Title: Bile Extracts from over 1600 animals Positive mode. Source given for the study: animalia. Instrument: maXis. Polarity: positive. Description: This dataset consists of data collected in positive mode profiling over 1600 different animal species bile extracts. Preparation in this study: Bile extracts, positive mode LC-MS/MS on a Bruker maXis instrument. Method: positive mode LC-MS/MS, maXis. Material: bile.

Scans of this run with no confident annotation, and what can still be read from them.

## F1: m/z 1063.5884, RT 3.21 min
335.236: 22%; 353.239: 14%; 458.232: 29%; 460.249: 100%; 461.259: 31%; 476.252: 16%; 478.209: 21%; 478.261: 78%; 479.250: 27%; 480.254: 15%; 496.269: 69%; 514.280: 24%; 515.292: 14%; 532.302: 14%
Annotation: C46H83N10O18+; most likely C23H41N5O9 as [2M+H]+. No structure assigned. This ion alone may not settle the call. Confidence 0.81.
Annotated peaks: 335.236 C24H31O+

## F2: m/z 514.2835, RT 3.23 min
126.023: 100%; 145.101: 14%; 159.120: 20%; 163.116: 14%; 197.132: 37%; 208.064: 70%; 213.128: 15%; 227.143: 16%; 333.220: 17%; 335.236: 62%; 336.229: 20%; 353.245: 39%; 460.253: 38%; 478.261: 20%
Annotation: C26H44NO7S+; most likely C26H43NO7S as [M+H]+. No structure assigned. Likely class: Steroids and steroid derivatives. Confidence 0.73.
Possible structures for C26H43NO7S [M+H]+ (probability): 7-oxo-taurodeoxycholate, CC(CCC(=O)NCCS(=O)(=O)O)C1CCC2C3C(=O)CC4CC(O)CCC4(C)C3CC(O)C12C 11% | CC(CCC(=O)NCCS(=O)(=O)O)C1CCC2C3C(=O)C(O)C4CC(O)CCC4(C)C3CCC12C (in silico) 6% | not listed 83%
Annotated peaks: 478.261 C26H40NO5S+ (2 H2O lost) | 460.253 C26H38NO4S+ (3 H2O lost) | 336.229 C20H32O4+• | 335.236 C24H31O+ | 333.220 C24H29O+ | 227.143 C16H19O+ | 213.128 C15H17O+ | 208.064 C7H14NO4S+ | 197.132 C15H17+ | 163.116 C8H19OS+ | 159.120 C9H19S+ | 145.101 C11H13+ | 126.023 C2H8NO3S+

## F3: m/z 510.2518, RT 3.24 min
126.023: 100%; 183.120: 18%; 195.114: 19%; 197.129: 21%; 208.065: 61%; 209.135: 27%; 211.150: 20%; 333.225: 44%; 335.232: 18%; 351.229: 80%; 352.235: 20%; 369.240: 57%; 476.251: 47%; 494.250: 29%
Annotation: Tentatively Taurodehydrocholic acid, CC(CCC(=O)NCCS(=O)(=O)O)C1CCC2C3C(=O)CC4CC(=O)CCC4(C)C3CC(=O)C12C or a related isomer (C26H39NO7S, [M+H]+). A better scan would help confirm this. Confidence 0.57.
Possible structures (probability): Taurodehydrocholic acid, CC(CCC(=O)NCCS(=O)(=O)O)C1CCC2C3C(=O)CC4CC(=O)CCC4(C)C3CC(=O)C12C as [M+H]+ 7% | CC(CCC(=O)NCCS(=O)(=O)O)C1CCC2C3C(=O)CC4(C)CC(=O)CCC4C3CC(=O)C12C as [M+H]+ 3% | CC(CCC(=O)NCCS(=O)(=O)O)C1CCC2C3C(=O)C(=O)C4CC(O)CCC4(C)C3CC(O)C12C as [M+H-H2O]+ (in silico) 3% | not listed 87%
Annotated peaks: 369.240 C24H33O3+ | 211.150 C13H23S+ | 209.135 C13H21S+ | 208.065 C7H14NO4S+ | 183.120 C11H19S+ | 126.023 C2H8NO3S+

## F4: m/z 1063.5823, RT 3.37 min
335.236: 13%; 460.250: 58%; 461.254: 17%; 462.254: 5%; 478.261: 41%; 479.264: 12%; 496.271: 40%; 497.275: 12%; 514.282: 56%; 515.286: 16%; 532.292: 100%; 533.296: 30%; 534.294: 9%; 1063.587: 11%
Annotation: The ion is C52H91N2O16S2+. Likely class: Steroids and steroid derivatives. Confidence 0.94.

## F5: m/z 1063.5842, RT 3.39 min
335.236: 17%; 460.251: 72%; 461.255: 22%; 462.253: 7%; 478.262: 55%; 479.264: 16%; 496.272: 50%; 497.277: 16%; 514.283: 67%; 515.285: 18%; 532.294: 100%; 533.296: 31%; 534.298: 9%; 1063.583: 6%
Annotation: The ion is C52H91N2O16S2+. Likely class: Steroids and steroid derivatives. Confidence 0.94.

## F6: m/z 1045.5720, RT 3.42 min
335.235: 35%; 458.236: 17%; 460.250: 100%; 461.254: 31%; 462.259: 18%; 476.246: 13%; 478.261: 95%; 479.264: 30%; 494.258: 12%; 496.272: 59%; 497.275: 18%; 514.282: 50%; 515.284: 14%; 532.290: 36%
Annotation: Best ion formula, uncertain: C52H89N2O15S2+. This ion alone may not settle the call. Confidence 0.83.

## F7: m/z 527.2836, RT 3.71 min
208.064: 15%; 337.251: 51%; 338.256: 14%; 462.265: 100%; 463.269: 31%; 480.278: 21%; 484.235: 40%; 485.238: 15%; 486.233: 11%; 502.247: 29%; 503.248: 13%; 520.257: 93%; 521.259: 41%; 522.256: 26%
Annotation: The ion is C27H43O10+. A better scan would help confirm this. Some main peaks are unassigned, so the spectrum may be mixed.

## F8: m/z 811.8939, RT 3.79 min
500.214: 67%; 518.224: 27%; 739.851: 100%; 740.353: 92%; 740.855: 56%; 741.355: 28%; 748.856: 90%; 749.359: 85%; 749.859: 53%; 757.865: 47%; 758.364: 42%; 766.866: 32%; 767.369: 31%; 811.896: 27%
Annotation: Precursor loses 3 H2O to 757.865. Formula: undetermined. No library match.

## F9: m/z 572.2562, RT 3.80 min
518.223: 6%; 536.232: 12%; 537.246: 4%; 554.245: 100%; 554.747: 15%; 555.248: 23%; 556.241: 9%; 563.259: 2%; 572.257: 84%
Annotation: Precursor loses H2O to 554.245. Tentative formulas, best first: C23H42NO15+ (58% of fragment height). If right, neutral C23H41NO15, [M+H]+. Under C23H42NO15+: main product ions: 554.245 C23H40NO14+, 536.232 C23H38NO13+, 518.223 C23H36NO12+. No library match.

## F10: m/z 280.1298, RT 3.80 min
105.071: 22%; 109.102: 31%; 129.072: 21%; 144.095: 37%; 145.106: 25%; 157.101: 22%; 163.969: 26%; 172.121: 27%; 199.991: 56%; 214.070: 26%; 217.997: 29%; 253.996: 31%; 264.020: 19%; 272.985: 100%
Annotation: By mass alone: 109.102 C8H13+, 105.071 C8H9+. Formula: undetermined. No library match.

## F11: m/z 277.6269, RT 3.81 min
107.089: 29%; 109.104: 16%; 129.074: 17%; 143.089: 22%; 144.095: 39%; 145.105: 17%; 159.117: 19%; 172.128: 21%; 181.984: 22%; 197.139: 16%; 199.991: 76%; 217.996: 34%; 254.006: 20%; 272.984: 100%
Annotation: Formula: undetermined. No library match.

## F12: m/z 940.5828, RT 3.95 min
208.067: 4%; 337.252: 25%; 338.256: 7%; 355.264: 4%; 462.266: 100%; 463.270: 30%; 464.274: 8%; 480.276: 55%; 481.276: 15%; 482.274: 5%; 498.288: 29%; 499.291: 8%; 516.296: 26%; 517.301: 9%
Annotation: Best ion formula, uncertain: C52H82N3O12+. This ion alone may not settle the call. Confidence 0.68.
Annotated peaks: 480.276 C29H38NO5+ | 337.252 C24H33O+

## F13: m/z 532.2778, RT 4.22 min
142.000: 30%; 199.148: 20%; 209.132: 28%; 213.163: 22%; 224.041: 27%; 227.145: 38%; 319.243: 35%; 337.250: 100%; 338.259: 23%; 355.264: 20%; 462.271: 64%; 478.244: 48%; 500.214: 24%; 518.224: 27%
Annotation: Formula: undetermined. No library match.

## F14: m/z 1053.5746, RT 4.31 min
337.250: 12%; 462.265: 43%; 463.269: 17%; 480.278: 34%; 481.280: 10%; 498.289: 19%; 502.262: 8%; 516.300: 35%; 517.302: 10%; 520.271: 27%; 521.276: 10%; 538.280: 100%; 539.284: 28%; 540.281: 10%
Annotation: The ion is C52H90N2NaO14S2+.

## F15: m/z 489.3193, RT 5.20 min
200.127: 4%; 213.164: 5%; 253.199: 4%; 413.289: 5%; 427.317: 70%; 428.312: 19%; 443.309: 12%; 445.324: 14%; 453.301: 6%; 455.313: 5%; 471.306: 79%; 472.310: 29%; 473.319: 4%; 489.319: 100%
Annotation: C27H46NaO6+; most likely C27H46O6 as [M+Na]+. No structure assigned. Likely class: Steroids and steroid derivatives. Confidence 0.94.
Possible structures for C27H46O6 [M+Na]+ (probability): CC(CCC(O)C(C)C(=O)O)C1CCC2C3C(O)CC4CC(O)CCC4(C)C3CC(O)C12C 7% | CC(CCCC(C)(O)C(=O)O)C1CCC2C3C(O)CC4CC(O)CCC4(C)C3CC(O)C12C 5% | not listed 88%
Annotated peaks: 489.319 C27H46NaO6+ precursor | 471.306 C27H44NaO5+ (H2O lost) | 427.317 C26H44NaO3+ (CH2O3 lost) | 213.164 C16H21+
